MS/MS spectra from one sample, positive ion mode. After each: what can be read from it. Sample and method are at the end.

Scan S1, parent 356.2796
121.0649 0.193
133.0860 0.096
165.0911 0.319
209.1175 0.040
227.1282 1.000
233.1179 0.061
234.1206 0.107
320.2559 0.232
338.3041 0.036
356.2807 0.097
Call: [M+NH4]+ of C20H34O4; best candidate, uncertain: CC(C)(C)CC(C)(C)c1ccc(OCCOCCOCCO)cc1. Elutes at 12.9 min.
Structure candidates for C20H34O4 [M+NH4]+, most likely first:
  CC(C)(C)CC(C)(C)c1ccc(OCCOCCOCCO)cc1 (0.50)
  CCCCCC(C)(C)c1ccc(OCCOCCOCCO)cc1 (0.06)
  other (0.44)

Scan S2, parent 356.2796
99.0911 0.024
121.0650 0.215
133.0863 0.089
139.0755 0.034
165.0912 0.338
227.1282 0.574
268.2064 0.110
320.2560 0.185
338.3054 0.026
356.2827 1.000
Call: By mass alone: 133.0863 C6H13O3+, 121.0650 C8H9O+. Commonly read as 133.0863 (polyethylene glycol unit), though other structures fit. Ranked ion formulas (unconfirmed): C20H38NO4+, score 0.84. Elutes at 14.0 min.

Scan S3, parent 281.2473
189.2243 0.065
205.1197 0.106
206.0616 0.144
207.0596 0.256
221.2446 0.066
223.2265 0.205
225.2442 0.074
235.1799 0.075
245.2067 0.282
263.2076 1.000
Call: Ion formula C18H33O2+; adduct and structure open. A better scan would help confirm this. Some main peaks are unassigned, so the spectrum may be mixed. Elutes at 14.2 min.

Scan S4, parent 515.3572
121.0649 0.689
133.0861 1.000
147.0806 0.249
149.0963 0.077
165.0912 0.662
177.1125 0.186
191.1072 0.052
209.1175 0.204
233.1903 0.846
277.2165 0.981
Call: [M+H]+ of C28H50O8; best candidate, uncertain: CC(C)(C)CC(C)(C)c1ccc(OCCOCCOCCOCCOCCOCCOCCO)cc1. Class: Benzene and substituted derivatives. Elutes at 13.7 min.
Structure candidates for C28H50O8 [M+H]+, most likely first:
  CC(C)(C)CC(C)(C)c1ccc(OCCOCCOCCOCCOCCOCCOCCO)cc1 (0.67)
  CCCCCCCCc1ccc(OCCOCCOCCOCCOCCOCCOCCO)cc1 (0.03)
  other (0.30)

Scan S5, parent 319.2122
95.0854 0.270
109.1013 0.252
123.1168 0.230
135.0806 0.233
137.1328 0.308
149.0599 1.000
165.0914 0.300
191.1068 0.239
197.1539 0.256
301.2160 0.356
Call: By mass alone: 137.1328 C10H17+, 123.1168 C9H15+, 109.1013 C8H13+, 95.0854 C7H11+. Elutes at 14.8 min.

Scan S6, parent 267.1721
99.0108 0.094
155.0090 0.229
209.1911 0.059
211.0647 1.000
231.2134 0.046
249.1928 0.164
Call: Ion formula C12H28O4P+; adduct and structure open. A better scan would help confirm this. Some main peaks are unassigned, so the spectrum may be mixed. Elutes at 13.2 min.

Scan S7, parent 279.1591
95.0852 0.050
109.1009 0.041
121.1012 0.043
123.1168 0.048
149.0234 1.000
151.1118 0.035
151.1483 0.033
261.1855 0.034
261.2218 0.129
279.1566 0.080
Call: C16H23O4+; most likely C16H22O4 as [M+H]+. No structure assigned. Class: Benzene and substituted derivatives. Elutes at 12.3 min.
Structure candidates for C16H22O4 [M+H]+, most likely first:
  Dibutyl phthalate, CCCCOC(=O)c1ccccc1C(=O)OCCCC (0.30)
  Diisobutyl phthalate, CC(C)COC(=O)c1ccccc1C(=O)OCC(C)C (0.10)
  MEHP, CCCCC(CC)COC(=O)c1ccccc1C(=O)O (0.04)
  other (0.56)

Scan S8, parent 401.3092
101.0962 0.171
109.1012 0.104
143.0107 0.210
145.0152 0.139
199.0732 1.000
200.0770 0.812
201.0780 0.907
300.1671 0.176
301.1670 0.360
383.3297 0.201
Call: By mass alone: 109.1012 C8H13+, 101.0962 C6H13O+. Elutes at 13.4 min.

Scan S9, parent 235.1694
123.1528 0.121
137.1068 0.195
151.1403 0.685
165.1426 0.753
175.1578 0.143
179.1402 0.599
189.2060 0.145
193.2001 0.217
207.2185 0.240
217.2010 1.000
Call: Ion formula C15H23O2+; adduct and structure open. A better scan would help confirm this. Some main peaks are unassigned, so the spectrum may be mixed. Elutes at 12.8 min.

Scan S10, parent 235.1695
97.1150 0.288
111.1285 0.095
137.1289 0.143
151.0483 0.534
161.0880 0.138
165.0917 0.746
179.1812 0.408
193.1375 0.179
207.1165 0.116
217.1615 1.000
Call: Ion formula C15H23O2+; adduct and structure open. Elutes at 14.9 min.

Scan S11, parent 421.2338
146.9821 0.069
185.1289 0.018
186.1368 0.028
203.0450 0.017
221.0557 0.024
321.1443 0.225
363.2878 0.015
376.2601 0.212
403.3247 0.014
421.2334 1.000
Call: Tentatively Tri(butoxyethyl)phosphate, CCCCOCCOP(=O)(OCCOCCCC)OCCOCCCC or a related isomer (C18H39O7P, [M+Na]+). Elutes at 14.2 min.

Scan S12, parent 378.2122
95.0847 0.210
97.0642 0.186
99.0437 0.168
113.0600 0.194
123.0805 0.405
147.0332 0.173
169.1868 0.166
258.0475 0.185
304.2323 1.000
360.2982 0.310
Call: Tentative composition C17H32NO8+. The call may need more than this one scan. Elutes at 13.8 min.

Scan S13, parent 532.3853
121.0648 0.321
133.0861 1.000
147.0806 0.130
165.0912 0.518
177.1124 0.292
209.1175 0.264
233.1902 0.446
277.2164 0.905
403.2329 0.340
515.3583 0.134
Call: Mass differences fit NH3 to 515.3583. Main product ions: 277.2164 C18H29O2+, 165.0912 C10H13O2+. Likely CC(C)(C)CC(C)(C)c1ccc(OCCOCCOCCOCCOCCOCCOCCO)cc1 (C28H50O8, [M+NH4]+). Class: Benzene and substituted derivatives. Elutes at 12.9 min.
Structure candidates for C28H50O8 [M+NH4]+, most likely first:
  CC(C)(C)CC(C)(C)c1ccc(OCCOCCOCCOCCOCCOCCOCCO)cc1 (0.74)
  other (0.26)

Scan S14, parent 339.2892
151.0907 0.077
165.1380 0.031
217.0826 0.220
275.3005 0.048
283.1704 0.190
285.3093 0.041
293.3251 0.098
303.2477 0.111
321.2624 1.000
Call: Ion formula C21H39O3+; adduct and structure open. A better scan would help confirm this. Some main peaks are unassigned, so the spectrum may be mixed. Elutes at 14.9 min.

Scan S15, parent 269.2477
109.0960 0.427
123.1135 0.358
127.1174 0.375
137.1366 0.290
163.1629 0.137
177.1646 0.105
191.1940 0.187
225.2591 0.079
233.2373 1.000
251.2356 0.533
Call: Ion formula C17H33O2+; adduct and structure open. A better scan would help confirm this. Some main peaks are unassigned, so the spectrum may be mixed. Elutes at 12.8 min.

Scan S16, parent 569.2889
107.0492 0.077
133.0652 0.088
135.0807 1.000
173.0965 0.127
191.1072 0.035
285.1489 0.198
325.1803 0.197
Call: Fragments: 325.1803 C21H25O3+, 285.1489 C18H21O3+, 173.0965 C12H13O+, 135.0807 C9H11O+, 133.0652 C9H9O+, 107.0492 C7H7O+. Tentatively CC(C)(c1ccc(O)cc1)c1ccc(OCC(O)COc2ccc(C(C)(C)c3ccc(OCC4CO4)cc3)cc2)cc1 or a related isomer (C36H40O6, [M+H]+). Class: Benzene and substituted derivatives. Elutes at 12.1 min.
Structure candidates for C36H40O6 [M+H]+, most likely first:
  CC1(C)c2ccc(cc2)OCC(O)COc2ccc(cc2)C(C)(C)c2ccc(cc2)OCC(O)COc2ccc1cc2 (0.30)
  CC(C)(c1ccc(O)cc1)c1ccc(OCC(O)COc2ccc(C(C)(C)c3ccc(OCC4CO4)cc3)cc2)cc1 (0.25)
  other (0.45)

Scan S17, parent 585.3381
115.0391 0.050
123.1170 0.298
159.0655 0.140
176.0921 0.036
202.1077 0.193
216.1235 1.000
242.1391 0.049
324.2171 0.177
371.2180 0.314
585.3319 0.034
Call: Tentative composition C29H49N2O10+. Elutes at 14.3 min.

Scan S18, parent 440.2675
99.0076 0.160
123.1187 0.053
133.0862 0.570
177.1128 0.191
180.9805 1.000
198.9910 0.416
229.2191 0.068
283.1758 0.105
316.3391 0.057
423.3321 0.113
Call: [M+NH4]+ of C20H38O7S; best candidate, uncertain: Docusate, CCCCC(CC)COC(=O)CC(C(=O)OCC(CC)CCCC)S(=O)(=O)O. Class: Fatty Acyls. Elutes at 13.0 min.
Structure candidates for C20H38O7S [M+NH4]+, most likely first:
  Docusate, CCCCC(CC)COC(=O)CC(C(=O)OCC(CC)CCCC)S(=O)(=O)O (0.63)
  1,4-dioctoxy-1,4-dioxobutane-2-sulfonic acid, CCCCCCCCOC(=O)CC(C(=O)OCCCCCCCC)S(=O)(=O)O (0.07)
  1,4-di(octan-3-yloxy)-1,4-dioxobutane-2-sulfonic acid, CCCCCC(CC)OC(=O)CC(C(=O)OC(CC)CCCCC)S(=O)(=O)O (0.04)
  4-hexadecoxy-4-oxo-3-sulfobutanoic acid, CCCCCCCCCCCCCCCCOC(=O)C(CC(=O)O)S(=O)(=O)O (0.04)
  1,4-di(octan-4-yloxy)-1,4-dioxobutane-2-sulfonic acid, CCCCC(CCC)OC(=O)CC(C(=O)OC(CCC)CCCC)S(=O)(=O)O (0.03)
  other (0.19)

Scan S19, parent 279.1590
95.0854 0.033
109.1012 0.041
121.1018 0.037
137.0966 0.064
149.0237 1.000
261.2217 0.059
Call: C16H23O4+; most likely C16H22O4 as [M+H]+. No structure assigned. Class: Benzene and substituted derivatives. Elutes at 13.4 min.
Structure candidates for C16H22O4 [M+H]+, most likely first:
  Dibutyl phthalate, CCCCOC(=O)c1ccccc1C(=O)OCCCC (0.30)
  Diisobutyl phthalate, CC(C)COC(=O)c1ccccc1C(=O)OCC(C)C (0.07)
  MEHP, CCCCC(CC)COC(=O)c1ccccc1C(=O)O (0.05)
  other (0.58)

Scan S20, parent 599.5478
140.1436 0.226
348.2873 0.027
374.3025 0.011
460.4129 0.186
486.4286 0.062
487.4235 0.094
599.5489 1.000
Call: C35H67N8+; most likely C35H66N8 as [M+H]+. No structure assigned. Class: Organonitrogen compounds. Elutes at 13.0 min.
Structure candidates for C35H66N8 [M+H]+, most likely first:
  CC(C)(C)CC(C)(C)Nc1nc2nc(n1)N(C1CC(C)(C)NC(C)(C)C1)CCCCCCN2C1CC(C)(C)NC(C)(C)C1 (0.25)
  Cc1nc(NC2CCCCC2)nc(N(CCCCCCN(C)C2CC(C)(C)NC(C)(C)C2)C2CC(C)(C)NC(C)(C)C2)n1 (0.06)
  other (0.69)

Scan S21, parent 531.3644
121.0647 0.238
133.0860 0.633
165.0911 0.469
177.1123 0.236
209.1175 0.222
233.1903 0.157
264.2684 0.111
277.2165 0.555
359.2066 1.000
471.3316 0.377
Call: Tentative composition C27H51N2O8+. Elutes at 11.9 min.
Structure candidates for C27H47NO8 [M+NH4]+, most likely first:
  CC(C)(C)CC(C)(C)c1ccc(OCCOCCOCCOCCOCCOCCOC(N)=O)cc1 (in silico) (0.20)
  other (0.80)

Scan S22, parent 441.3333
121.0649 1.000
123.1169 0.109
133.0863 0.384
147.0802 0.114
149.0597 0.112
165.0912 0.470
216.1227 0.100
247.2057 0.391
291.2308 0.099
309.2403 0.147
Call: By mass alone: 133.0863 C6H13O3+, 123.1169 C9H15+, 121.0649 C8H9O+. Commonly read as 133.0863 (polyethylene glycol unit), though other structures fit. Ranked ion formulas (unconfirmed): C24H45N2O5+, score 0.16. Elutes at 14.6 min.

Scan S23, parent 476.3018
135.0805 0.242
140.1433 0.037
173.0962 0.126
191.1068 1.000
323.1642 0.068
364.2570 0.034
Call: Likely CCCCOCCOCC(O)COc1ccc(C(C)(C)c2ccc(OCC3CO3)cc2)cc1 (C27H38O6, [M+NH4]+). Class: Benzene and substituted derivatives. Elutes at 12.0 min.
Structure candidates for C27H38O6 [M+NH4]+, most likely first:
  CCCCOCCOCC(O)COc1ccc(C(C)(C)c2ccc(OCC3CO3)cc2)cc1 (0.76)
  other (0.24)

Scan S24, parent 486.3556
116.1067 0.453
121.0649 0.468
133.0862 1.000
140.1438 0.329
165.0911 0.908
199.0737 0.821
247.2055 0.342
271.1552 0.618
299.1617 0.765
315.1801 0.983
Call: By mass alone: 140.1438 C9H18N+, 133.0862 C6H13O3+, 121.0649 C8H9O+. Commonly read as 133.0862 (polyethylene glycol unit), though other structures fit. Elutes at 14.0 min.

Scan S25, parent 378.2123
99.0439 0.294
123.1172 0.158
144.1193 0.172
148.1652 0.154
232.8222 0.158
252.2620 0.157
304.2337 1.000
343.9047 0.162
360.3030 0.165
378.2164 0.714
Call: By mass alone: 123.1172 C9H15+, 99.0439 C5H7O2+. Elutes at 14.9 min.

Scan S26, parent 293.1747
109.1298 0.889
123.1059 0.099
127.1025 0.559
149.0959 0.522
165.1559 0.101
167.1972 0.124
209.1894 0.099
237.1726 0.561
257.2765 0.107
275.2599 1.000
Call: Peaks explained: 209.1894 C14H25O+, 149.0959 C10H13O+. Tentative composition C17H25O4+. Some main peaks are unassigned, so the spectrum may be mixed. Elutes at 12.2 min.

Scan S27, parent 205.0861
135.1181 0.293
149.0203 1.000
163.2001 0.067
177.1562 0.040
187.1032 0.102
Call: Tentative composition C12H13O3+. Some main peaks are unassigned, so the spectrum may be mixed. Elutes at 14.6 min.

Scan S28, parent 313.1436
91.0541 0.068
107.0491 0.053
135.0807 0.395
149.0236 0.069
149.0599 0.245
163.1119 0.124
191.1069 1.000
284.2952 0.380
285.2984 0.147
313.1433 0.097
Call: Fragments: 191.1069 C12H15O2+, 135.0807 C9H11O+. C19H21O4+; most likely C19H20O4 as [M+H]+. No structure assigned. Elutes at 12.6 min.

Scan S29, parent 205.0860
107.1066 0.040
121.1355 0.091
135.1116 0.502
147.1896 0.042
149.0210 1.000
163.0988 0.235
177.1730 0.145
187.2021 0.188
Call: Tentative composition C12H13O3+. A better scan would help confirm this. Some main peaks are unassigned, so the spectrum may be mixed. Elutes at 13.7 min.

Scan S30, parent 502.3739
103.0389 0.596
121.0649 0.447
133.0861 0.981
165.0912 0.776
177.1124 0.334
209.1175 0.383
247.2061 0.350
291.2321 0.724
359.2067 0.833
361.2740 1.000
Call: Fragments: 359.2067 C18H31O7+, 247.2061 C17H27O+, 209.1175 C12H17O3+, 165.0912 C10H13O2+, 121.0649 C8H9O+, 103.0389 C4H7O3+. Ion formula C27H52NO7+; adduct and structure open. Elutes at 13.6 min.

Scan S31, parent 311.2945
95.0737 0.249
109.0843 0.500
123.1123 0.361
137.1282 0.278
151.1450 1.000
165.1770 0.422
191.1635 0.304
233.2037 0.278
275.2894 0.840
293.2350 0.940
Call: Tentative composition C20H39O2+. Some main peaks are unassigned, so the spectrum may be mixed. Elutes at 14.6 min.

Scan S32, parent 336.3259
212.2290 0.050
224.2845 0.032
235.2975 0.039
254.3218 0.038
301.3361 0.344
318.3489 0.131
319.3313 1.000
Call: Ion formula C22H42NO+; adduct and structure open. A better scan would help confirm this. Some main peaks are unassigned, so the spectrum may be mixed. Elutes at 14.8 min.

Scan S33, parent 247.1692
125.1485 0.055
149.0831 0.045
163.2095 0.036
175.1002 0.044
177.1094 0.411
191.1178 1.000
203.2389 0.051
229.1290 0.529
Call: Ion formula C16H23O2+; adduct and structure open. A better scan would help confirm this. Some main peaks are unassigned, so the spectrum may be mixed. Elutes at 12.2 min.

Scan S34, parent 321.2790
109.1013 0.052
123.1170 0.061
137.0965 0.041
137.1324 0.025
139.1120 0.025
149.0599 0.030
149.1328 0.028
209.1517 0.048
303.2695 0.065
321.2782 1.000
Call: Mass differences fit H2O to 303.2695. Tentative composition C21H37O2+. Elutes at 14.6 min.

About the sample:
Organism: Homo sapiens
MS platform: LTQ Orbitrap Velos
Method: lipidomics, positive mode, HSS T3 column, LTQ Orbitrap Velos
Treatment: mock infection
Time: 0 h
Extract: MPLEx chloroform phase (lipids)
Material: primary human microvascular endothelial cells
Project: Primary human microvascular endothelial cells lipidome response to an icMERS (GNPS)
Tags: omics, lipidomics, MERS-CoV
